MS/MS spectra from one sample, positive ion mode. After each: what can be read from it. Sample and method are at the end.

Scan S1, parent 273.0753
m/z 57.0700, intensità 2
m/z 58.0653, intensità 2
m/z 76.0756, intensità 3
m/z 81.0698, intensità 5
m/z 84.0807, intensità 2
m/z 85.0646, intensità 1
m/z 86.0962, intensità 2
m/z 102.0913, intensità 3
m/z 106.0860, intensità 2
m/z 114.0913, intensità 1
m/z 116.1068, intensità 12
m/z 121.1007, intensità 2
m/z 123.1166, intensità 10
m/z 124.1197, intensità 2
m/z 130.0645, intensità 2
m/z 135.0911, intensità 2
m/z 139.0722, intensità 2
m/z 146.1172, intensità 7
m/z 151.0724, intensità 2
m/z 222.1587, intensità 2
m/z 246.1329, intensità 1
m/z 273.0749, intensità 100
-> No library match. No confident formula. By mass alone: 135.0911 C8H11N2+, 130.0645 C9H8N+, 116.1068 C6H14NO+, 114.0913 C6H12NO+, 106.0860 C4H12NO2+, 102.0913 C5H12NO+, 86.0962 C5H12N+, 85.0646 C5H9O+, 84.0807 C5H10N+, 76.0756 C3H10NO+, 58.0653 C3H8N+, 57.0700 C4H9+. Retention 2.7 min.

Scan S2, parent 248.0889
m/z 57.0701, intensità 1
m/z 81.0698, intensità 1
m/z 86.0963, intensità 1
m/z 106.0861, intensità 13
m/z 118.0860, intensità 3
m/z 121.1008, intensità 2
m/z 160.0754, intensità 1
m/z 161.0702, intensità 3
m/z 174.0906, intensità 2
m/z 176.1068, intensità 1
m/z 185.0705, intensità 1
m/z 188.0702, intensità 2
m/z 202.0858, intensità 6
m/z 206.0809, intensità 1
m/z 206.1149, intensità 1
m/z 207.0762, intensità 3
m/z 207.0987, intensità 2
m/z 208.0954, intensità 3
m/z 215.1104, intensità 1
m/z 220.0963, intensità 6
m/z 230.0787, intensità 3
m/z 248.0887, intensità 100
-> Tentative composition C11H15NNaO4+. Retention 2.7 min.

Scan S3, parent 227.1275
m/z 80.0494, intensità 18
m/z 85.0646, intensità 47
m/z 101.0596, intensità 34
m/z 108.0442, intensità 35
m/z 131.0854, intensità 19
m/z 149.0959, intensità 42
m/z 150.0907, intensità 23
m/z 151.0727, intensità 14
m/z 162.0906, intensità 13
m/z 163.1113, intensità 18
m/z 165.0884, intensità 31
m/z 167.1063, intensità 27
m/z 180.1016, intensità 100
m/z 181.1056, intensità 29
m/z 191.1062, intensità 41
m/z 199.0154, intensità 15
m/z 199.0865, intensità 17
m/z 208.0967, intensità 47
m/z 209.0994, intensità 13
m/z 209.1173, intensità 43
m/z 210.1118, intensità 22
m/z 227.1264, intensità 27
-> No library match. No confident formula. Neutral losses: H2O to 209.1173, 2 H2O to 191.1062, C2H4O2 to 167.1063, CH2O2 + H2O to 163.1113. By mass alone: 163.1113 C11H15O+, 162.0906 C10H12NO+, 150.0907 C9H12NO+, 149.0959 C10H13O+, 101.0596 C5H9O2+, 85.0646 C5H9O+, 80.0494 C5H6N+. Retention 2.7 min.

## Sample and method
Organism: Alternaria
Instrument: Q Exactive
Time: 3 weeks
Method: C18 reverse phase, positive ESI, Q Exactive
Extract: ethyl acetate
Material: fungal culture extract
Data set: Chemical and Genetic Fungal Diversity
Repository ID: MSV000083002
